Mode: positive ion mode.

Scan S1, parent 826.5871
826.591  999 (precursor), 184.073  342 (C5H15NO4P+), 806.566  64, 125.002  18, 478.330  14 (C24H49NO6P+), 550.325  11, 496.342  10, 641.552  9, 623.503  8, 625.513  7.
Identity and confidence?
Probably PC 38:4;O, C46H84NO9P, as [M+H]+. Confidence 0.86. Elutes at 374 s.

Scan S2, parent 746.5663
605.550  999 (C39H73O4+), 184.073  374 (C5H15NO4P+).
Best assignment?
The ion is C41H81NO8P+. Class: Glycerophospholipids. Confidence 1.00. Elutes at 450 s.

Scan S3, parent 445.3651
445.367  999 (precursor), 417.373  176 (C28H49O2+ (CO lost)), 385.279  132, 307.298  112 (C21H39O+), 139.074  92 (C8H11O2+), 385.780  84, 289.287  80 (C21H37+), 403.358  69 (C27H47O2+ (C2H2O lost)), 409.338  67, 427.356  62 (C29H47O2+ (H2O lost)), 385.345  52 (C27H45O+ (C2H4O2 lost)), 193.121  46 (C12H17O2+), 151.072  46, 399.360  44 (C28H47O+ (CH2O2 lost)), 149.133  40 (C11H17+), 193.087  37 (C11H13O3+), 137.059  34 (C8H9O2+), 429.092  34, 123.115  34, 263.198  34, 333.238  31, 95.088  30, 185.117  29 (C10H17O3+), 163.146  28, 179.105  26, 55.061  26, 165.090  24, 375.284  23.
Annotation?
Best ion formula, uncertain: C29H49O3+. Confidence 0.64. Elutes at 398 s.

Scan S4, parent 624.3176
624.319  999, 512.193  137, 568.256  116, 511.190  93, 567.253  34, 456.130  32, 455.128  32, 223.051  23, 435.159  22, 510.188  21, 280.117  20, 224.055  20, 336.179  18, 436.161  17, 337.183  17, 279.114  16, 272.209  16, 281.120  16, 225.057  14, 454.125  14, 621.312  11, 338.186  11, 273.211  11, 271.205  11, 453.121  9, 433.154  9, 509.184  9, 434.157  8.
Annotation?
Precursor loses C4H8 to 568.256. Elutes at 286 s.

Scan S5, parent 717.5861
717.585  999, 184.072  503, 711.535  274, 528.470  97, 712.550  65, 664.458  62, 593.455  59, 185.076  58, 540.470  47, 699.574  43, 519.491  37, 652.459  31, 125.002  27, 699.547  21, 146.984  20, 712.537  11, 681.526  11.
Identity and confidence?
Ion C40H82N2O6P+, likely [M+H]+ of C40H81N2O6P; structure open. Elutes at 335 s.

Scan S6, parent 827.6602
827.659  999 (precursor), 184.073  447 (C5H15NO4P+), 809.651  69 (C47H90N2O6P+ (H2O lost)), 463.326  51 (C23H48N2O5P+), 624.498  28 (C33H71NO7P+), 748.491  22, 807.574  21, 571.420  14, 602.513  10, 445.316  9.
Which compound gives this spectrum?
Best ion formula, uncertain: C47H92N2O7P+. Elutes at 392 s.

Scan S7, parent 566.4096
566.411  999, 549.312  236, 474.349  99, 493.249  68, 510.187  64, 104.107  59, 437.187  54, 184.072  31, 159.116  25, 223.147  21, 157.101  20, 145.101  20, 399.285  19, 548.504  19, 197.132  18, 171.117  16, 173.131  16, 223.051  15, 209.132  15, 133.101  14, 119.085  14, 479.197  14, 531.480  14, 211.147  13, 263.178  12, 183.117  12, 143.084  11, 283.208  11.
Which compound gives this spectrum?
Small ions: 171.117 C13H15+, 159.116 C12H15+, 157.101 C12H13+, 145.101 C11H13+, 133.101 C10H13+, 119.085 C9H11+, 104.107 C5H14NO+. Elutes at 301 s.

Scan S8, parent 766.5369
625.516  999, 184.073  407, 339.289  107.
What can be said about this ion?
The ion is C43H77NO8P+. Elutes at 391 s.

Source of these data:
Sample origin: Homo sapiens
Preparation in this study: Serum lipid extraction.
Study design: Serum lipidomics of patients with secondary progressive multiple sclerosis (SPMS) compared with benign multiple sclerosis (BMS). The aim is to find lipid biomarkers that distinguish SPMS from BMS. Pooled plasma, lipid standards and experiment pool runs serve as controls.
Clinical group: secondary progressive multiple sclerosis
Material: serum
Method: LC-QTOF positive mode
Data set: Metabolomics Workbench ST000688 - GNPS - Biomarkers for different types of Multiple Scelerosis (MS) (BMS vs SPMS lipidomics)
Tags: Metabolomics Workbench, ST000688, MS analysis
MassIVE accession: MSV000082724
